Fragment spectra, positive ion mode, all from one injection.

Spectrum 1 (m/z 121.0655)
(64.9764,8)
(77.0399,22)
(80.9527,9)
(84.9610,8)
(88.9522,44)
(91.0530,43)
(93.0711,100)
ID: Best ion formula, uncertain: C8H9O+. A better scan would help confirm this. It comes off at 13.4 min.

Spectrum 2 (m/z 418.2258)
(81.0318,9)
(86.0972,6)
(105.0704,100) "C8H9+"
(111.0446,9) "C6H7O2+"
(121.0647,39) "C8H9O+"
(129.0536,21)
(141.0922,7) "C8H13O2+"
(147.0661,11) "C6H11O4+"
(237.0531,7)
(267.1208,6)
ID: Best ion formula, uncertain: C23H32NO6+. A better scan would help confirm this. Estimated probability 0.70. It comes off at 13.4 min.

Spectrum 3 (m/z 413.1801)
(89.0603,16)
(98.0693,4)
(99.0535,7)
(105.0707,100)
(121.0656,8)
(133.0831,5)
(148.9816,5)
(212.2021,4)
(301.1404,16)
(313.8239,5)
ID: Formula: undetermined. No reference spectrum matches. It comes off at 13.4 min.

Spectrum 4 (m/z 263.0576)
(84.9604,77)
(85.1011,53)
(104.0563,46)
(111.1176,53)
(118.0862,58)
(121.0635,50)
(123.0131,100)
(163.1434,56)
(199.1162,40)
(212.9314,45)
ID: Formula: undetermined. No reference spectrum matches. It comes off at 13.4 min.

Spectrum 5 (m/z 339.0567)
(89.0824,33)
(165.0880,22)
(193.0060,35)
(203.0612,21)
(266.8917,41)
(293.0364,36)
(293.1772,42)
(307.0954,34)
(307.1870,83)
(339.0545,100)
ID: Formula: undetermined. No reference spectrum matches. It comes off at 13.5 min.

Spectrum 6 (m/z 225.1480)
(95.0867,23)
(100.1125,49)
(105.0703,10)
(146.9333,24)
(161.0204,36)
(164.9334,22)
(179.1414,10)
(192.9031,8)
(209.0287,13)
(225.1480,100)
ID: Neutral losses: CH2O2 to 179.1414. Formula: undetermined. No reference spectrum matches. It comes off at 13.5 min.

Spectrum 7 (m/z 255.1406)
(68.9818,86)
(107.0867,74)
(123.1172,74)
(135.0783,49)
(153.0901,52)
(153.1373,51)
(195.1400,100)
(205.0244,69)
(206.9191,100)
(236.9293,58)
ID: Formula: undetermined. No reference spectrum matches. It comes off at 13.6 min.

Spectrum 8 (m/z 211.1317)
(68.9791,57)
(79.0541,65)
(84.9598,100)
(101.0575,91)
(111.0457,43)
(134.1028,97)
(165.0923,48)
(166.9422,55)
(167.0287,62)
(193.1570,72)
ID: Formula: undetermined. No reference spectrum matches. It comes off at 13.7 min.

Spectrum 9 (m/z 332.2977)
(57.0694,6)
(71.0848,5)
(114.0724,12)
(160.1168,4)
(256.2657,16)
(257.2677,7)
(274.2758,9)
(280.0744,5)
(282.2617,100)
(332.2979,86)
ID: Formula: undetermined. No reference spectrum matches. It comes off at 13.7 min.

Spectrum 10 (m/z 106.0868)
(62.0598,12) "C2H8NO+"
(68.0472,13)
(70.0656,93) "C4H8N+"
(74.9309,10)
(78.0438,13)
(79.0511,9)
(88.0751,100) "C4H10NO+"
(106.0872,48) "precursor"
ID: [M+H]+ of C4H11NO2, probably Diethanolamine, OCCNCCO. Class: Organonitrogen compounds. Estimated probability 0.89. It comes off at 13.8 min.
Structure candidates for C4H11NO2 [M+H]+, most likely first: Diethanolamine, OCCNCCO 89%; not listed 11%

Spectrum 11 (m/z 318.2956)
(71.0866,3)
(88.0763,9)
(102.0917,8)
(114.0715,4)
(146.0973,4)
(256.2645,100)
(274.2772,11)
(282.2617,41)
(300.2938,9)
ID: Formula: undetermined. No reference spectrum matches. It comes off at 13.8 min.

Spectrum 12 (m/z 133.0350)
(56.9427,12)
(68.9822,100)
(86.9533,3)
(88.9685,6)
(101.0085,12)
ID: Likely magnesium adduct ion: MgC3H9O4+. Estimated probability 0.74. It comes off at 13.8 min.

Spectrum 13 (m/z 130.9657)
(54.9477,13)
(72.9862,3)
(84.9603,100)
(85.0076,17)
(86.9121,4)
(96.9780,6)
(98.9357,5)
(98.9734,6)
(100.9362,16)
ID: Reads as inorganic or metal-containing ion. Estimated probability 0.80. It comes off at 13.8 min.

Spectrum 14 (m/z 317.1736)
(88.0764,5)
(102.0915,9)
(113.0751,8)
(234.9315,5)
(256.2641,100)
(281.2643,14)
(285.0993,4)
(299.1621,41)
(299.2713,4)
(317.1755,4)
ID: Neutral losses: H2O to 299.1621. Formula: undetermined. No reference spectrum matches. It comes off at 13.9 min.

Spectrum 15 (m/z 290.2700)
(56.0495,6) "C3H6N+"
(57.0692,3) "C4H9+"
(58.0651,3) "C3H8N+"
(74.0599,13) "C3H8NO+"
(88.0774,4)
(118.0868,2) "C5H12NO2+"
(122.0813,7) "C4H12NO3+"
(242.2495,36) "C15H32NO+"
(272.2571,2)
(290.2700,100) "precursor"
ID: Tentatively N,N-bis(2-hydroxyethyl)dodecan-1-amine oxide, CCCCCCCCCCCC[N+]([O-])(CCO)CCO or a related isomer (C16H35NO3, [M+H]+). Class: Organonitrogen compounds. Estimated probability 0.51. It comes off at 13.9 min.
Structure candidates for C16H35NO3 [M+H]+, most likely first: N,N-bis(2-hydroxyethyl)dodecan-1-amine oxide, CCCCCCCCCCCC[N+]([O-])(CCO)CCO 49%; not listed 51%

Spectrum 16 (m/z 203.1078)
(57.0663,16)
(78.9854,17)
(105.0695,15) "C8H9+"
(121.0848,19)
(132.0579,16) "C9H8O+•"
(133.0965,16)
(146.0738,29) "C10H10O+•"
(159.0762,13)
(161.0957,100) "C11H13O+"
(167.9330,21)
ID: Best ion formula, uncertain: C13H15O2+. Estimated probability 0.76. It comes off at 13.9 min.
Structure candidates for C13H14O2 [M+H]+, most likely first: octadecanoyl-[ACP], C=C(C)C1Cc2cc(C(C)=O)ccc2O1 15%; not listed 85%

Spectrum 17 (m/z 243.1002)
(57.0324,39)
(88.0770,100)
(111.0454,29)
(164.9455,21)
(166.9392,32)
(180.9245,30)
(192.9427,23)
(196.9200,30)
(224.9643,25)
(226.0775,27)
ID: Ion formula C13H16NaO3+; adduct and structure open. This ion alone may not settle the call. Some main peaks are unassigned, so the spectrum may be mixed. It comes off at 13.9 min.

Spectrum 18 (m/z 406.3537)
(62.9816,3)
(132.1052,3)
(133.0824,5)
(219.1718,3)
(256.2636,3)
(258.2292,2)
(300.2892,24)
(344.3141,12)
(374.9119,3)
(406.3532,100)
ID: Best ion formula, uncertain: C22H48NO5+. It comes off at 13.9 min.

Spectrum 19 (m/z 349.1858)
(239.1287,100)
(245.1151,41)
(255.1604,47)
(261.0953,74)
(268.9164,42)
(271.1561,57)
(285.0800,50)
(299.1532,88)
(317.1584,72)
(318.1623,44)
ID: Neutral losses: CH4O to 317.1584. Formula: undetermined. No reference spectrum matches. It comes off at 13.9 min.

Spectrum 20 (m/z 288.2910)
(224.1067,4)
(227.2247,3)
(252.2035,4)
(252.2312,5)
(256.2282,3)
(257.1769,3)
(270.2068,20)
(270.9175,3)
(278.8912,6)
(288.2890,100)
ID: Ion formula C17H38NO2+; adduct and structure open. A better scan would help confirm this. It comes off at 13.9 min.

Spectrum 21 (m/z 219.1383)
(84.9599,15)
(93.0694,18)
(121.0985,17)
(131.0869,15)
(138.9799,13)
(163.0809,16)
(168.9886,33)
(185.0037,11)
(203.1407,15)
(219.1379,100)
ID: Ion formula C14H19O2+; adduct and structure open. A better scan would help confirm this. It comes off at 14.0 min.

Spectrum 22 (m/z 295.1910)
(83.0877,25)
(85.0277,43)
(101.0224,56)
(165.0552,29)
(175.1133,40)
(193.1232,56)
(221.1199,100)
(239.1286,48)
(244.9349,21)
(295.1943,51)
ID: Neutral losses: C4H8 to 239.1286. Formula: undetermined. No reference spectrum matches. It comes off at 14.0 min.

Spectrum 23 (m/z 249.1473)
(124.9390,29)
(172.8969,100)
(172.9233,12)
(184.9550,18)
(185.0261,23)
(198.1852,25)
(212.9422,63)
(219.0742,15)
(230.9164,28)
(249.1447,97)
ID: Best ion formula, uncertain: C13H22NaO3+. A better scan would help confirm this. It comes off at 14.0 min.

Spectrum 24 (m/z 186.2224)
(56.9653,5)
(57.0693,100) "C4H9+"
(71.0854,27) "C5H11+"
(85.1031,17)
(96.9939,11)
(109.9741,7)
(136.9306,15)
(163.8977,4)
(167.9389,6)
(186.2205,59) "precursor"
ID: Ion formula C12H28N+; adduct and structure open. A better scan would help confirm this. Estimated probability 0.96. It comes off at 14.0 min.

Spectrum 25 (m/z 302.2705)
(74.0613,5)
(88.0759,26) "C4H10NO+"
(112.0567,5)
(141.1293,6)
(159.1189,5)
(202.0453,4)
(239.2025,6)
(242.2488,83) "C15H32NO+"
(284.2598,5) "C17H34NO2+"
(302.2693,100) "precursor"
ID: Ion formula C17H36NO3+; adduct and structure open. A better scan would help confirm this. Estimated probability 0.93. It comes off at 14.0 min.

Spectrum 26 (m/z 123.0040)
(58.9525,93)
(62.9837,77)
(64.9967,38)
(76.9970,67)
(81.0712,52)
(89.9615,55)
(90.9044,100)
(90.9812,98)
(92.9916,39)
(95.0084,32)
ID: Reads as inorganic or metal-containing ion. A better scan would help confirm this. Estimated probability 0.78. It comes off at 14.1 min.

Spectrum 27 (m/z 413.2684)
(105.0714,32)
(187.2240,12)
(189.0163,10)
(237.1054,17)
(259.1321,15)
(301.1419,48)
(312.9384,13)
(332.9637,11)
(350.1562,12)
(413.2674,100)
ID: Best ion formula, uncertain: C24H38NaO4+. It comes off at 14.1 min.

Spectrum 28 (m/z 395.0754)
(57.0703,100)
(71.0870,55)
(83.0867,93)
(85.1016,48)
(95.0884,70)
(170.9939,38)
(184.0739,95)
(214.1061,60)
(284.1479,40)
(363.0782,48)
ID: Formula: undetermined. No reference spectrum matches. It comes off at 14.1 min.

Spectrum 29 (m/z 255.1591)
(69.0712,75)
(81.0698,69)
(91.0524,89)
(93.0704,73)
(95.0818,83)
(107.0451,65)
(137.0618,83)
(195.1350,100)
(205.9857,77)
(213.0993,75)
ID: Formula: undetermined. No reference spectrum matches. It comes off at 14.1 min.

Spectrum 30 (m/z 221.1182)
(57.0332,85) "C3H5O+"
(57.0683,14)
(84.9573,19)
(86.9554,16)
(89.0597,9)
(105.0339,100) "C7H5O+"
(105.0674,16)
(123.0408,12)
(156.9921,8)
(163.0780,22)
ID: Likely formula C13H16O3 ([M+H]+, ion C13H17O3+). A better scan would help confirm this. Estimated probability 0.78. It comes off at 14.1 min.

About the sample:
Sample origin: Mus musculus
MS platform: 6545 Q-TOF LC/MS
Material: bronchoalveolar lavage fluid
Health: healthy
Latitude and longitude as deposited: 40.00 N, 83.02 W
Treatment: untreated control
Extract: chloroform-methanol-water (1:3:1)
Study: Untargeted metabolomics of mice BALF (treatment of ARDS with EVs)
